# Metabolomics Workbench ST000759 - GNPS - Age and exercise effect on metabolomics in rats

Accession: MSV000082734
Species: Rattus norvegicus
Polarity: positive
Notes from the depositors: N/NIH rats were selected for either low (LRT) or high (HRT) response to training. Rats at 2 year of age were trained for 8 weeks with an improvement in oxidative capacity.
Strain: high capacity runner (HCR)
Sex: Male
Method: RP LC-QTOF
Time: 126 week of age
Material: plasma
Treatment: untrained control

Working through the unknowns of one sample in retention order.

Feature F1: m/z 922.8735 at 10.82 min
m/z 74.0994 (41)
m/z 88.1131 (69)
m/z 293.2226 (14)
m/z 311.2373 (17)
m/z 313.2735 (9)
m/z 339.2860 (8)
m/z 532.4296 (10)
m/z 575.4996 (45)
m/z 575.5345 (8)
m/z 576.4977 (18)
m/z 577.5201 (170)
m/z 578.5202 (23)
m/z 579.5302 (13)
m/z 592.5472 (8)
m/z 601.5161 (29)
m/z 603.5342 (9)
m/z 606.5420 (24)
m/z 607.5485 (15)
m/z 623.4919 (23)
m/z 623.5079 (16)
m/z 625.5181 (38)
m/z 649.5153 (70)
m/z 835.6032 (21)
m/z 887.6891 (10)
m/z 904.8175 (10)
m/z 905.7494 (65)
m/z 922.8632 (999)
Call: Ion formula C58H116NO6+; adduct and structure open. This scan alone may not settle the call.

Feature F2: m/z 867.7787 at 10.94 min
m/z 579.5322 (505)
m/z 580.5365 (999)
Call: Tentative composition C55H104NaO5+. This ion alone may not settle the call.

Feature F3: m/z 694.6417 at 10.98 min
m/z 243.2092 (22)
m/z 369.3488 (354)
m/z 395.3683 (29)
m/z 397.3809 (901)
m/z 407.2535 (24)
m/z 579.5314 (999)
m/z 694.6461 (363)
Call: Tentative composition C47H84NO2+. This scan alone may not settle the call.

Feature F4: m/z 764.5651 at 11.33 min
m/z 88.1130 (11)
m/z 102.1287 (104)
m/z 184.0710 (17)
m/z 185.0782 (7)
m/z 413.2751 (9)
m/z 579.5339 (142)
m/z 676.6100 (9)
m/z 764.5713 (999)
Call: Low-mass fragments fit 102.1287 C6H16N+, 88.1130 C5H14N+.

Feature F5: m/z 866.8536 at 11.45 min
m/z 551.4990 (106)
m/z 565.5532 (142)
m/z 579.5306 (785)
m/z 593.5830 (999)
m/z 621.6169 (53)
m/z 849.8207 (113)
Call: Tentative composition C55H112NO5+. This scan alone may not settle the call.

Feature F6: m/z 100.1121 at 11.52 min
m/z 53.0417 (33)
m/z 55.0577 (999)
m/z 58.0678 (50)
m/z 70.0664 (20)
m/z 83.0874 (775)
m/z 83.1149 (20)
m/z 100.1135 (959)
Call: Ion formula C6H14N+; adduct and structure open.

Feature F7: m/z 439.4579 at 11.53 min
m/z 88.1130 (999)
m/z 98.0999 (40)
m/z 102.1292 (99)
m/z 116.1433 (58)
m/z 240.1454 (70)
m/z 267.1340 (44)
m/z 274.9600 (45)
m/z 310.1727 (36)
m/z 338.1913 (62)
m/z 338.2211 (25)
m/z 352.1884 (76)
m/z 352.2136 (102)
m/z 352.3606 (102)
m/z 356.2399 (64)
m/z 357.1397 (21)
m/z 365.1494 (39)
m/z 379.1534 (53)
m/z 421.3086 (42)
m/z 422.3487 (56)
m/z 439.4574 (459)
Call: Low-mass fragments fit 116.1433 C7H18N+, 88.1130 C5H14N+.

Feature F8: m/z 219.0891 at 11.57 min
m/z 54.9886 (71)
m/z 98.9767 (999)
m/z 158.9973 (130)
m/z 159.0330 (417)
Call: Reads as metal adduct ion.

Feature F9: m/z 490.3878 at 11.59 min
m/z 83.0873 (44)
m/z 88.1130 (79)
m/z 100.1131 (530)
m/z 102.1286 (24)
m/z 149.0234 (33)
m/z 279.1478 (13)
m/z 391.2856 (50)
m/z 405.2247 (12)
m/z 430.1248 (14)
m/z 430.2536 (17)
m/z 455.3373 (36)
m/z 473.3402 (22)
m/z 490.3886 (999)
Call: Main product ions: 391.2856 C24H39O4+, 149.0234 C8H5O3+, 100.1131 C6H14N+, 88.1130 C5H14N+. C30H52NO4+; most likely C30H51NO4 as [M+H]+. No structure assigned.

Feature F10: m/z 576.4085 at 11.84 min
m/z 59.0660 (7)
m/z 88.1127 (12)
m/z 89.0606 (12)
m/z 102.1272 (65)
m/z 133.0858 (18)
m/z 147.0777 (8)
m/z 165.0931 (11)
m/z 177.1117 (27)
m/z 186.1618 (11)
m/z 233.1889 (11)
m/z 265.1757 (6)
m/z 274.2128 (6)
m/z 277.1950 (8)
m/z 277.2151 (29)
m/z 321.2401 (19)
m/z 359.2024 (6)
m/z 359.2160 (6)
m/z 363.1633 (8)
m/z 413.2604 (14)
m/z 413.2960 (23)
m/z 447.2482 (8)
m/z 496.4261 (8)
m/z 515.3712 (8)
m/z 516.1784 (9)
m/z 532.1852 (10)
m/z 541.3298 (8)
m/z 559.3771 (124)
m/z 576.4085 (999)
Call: Low-mass fragments fit 102.1272 C6H16N+, 89.0606 C4H9O2+, 88.1127 C5H14N+.

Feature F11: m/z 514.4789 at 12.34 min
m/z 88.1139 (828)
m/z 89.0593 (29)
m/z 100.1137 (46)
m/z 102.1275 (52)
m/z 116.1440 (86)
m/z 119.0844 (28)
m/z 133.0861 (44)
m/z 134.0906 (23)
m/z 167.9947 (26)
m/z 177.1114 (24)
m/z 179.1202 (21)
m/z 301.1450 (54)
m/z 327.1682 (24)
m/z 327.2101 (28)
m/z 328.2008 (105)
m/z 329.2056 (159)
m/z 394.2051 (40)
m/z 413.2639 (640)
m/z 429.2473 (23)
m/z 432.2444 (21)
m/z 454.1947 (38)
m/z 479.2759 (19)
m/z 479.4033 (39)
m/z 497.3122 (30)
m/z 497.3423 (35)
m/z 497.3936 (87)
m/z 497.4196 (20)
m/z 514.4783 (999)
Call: Low-mass fragments fit 116.1440 C7H18N+, 102.1275 C6H16N+.

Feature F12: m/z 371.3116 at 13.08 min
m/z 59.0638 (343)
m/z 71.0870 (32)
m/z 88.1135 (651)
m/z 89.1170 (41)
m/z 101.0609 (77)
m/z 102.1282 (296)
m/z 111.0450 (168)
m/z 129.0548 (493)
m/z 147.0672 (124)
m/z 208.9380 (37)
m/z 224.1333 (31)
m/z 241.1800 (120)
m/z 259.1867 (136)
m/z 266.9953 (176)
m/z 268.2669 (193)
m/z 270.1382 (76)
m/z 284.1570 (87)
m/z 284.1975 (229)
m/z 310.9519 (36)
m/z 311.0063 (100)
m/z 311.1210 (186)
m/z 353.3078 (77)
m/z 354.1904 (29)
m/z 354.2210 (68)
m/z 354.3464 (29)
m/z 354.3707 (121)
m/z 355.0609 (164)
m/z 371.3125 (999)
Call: Low-mass fragments fit 111.0450 C6H7O2+, 102.1282 C6H16N+.

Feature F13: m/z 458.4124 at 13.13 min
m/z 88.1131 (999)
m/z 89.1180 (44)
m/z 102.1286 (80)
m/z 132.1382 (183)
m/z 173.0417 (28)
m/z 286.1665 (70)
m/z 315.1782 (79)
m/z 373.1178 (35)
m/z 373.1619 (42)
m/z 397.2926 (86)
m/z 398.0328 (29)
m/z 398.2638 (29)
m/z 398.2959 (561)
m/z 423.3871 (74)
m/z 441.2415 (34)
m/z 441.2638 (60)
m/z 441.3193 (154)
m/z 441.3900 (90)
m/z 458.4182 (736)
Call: Low-mass fragments fit 132.1382 C7H18NO+, 102.1286 C6H16N+, 88.1131 C5H14N+.

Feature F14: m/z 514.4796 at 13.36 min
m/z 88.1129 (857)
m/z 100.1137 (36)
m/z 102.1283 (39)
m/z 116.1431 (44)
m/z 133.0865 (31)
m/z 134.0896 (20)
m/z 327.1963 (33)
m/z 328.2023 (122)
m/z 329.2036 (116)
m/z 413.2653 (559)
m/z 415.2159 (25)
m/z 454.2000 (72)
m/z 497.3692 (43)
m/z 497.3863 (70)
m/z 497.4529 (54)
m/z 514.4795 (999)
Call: Low-mass fragments fit 116.1431 C7H18N+, 88.1129 C5H14N+.

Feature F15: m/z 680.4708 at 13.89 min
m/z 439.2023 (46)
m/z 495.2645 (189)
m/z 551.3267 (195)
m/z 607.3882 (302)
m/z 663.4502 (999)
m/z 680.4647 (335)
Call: Ranked ion formulas (unconfirmed): C35H70NO9S+ (score 0.30, explains 100%). Precursor loses NH3 to 663.4502.

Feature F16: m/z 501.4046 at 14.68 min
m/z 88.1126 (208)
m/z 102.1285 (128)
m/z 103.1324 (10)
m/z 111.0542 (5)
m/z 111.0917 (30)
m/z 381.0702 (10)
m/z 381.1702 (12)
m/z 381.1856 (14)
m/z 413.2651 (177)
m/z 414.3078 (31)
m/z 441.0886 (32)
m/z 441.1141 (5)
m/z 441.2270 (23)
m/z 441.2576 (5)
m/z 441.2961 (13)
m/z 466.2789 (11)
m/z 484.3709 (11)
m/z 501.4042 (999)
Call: Low-mass fragments fit 111.0917 C6H11N2+, 102.1285 C6H16N+, 88.1126 C5H14N+.

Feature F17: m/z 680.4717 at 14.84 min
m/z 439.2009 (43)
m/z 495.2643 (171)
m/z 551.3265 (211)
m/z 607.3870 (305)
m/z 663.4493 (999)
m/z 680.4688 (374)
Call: Ranked ion formulas (unconfirmed): C35H70NO9S+ (score 0.61, explains 100%). Assuming C35H70NO9S+: fragments: 663.4493 C35H67O9S+, 607.3870 C31H59O9S+, 551.3265 C27H51O9S+, 495.2643 C23H43O9S+. Precursor loses NH3 to 663.4493.

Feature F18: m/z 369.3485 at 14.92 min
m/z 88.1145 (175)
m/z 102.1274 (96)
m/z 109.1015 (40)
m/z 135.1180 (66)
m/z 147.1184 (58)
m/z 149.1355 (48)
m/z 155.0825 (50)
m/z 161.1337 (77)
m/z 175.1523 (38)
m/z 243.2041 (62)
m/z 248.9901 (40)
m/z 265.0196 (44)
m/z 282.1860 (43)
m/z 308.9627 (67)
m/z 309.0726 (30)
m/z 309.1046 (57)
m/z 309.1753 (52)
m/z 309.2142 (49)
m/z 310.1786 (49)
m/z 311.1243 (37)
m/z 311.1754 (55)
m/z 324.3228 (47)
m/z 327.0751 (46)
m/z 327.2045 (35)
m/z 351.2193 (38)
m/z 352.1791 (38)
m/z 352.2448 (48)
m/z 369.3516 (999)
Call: Low-mass fragments fit 161.1337 C12H17+, 135.1180 C10H15+, 102.1274 C6H16N+.

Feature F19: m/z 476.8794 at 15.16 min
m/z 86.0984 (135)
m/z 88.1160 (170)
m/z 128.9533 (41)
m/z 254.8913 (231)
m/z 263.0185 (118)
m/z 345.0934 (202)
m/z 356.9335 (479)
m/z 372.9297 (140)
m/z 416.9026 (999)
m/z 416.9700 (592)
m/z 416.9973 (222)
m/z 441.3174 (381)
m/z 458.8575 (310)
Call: Reads as inorganic or metal-containing ion.
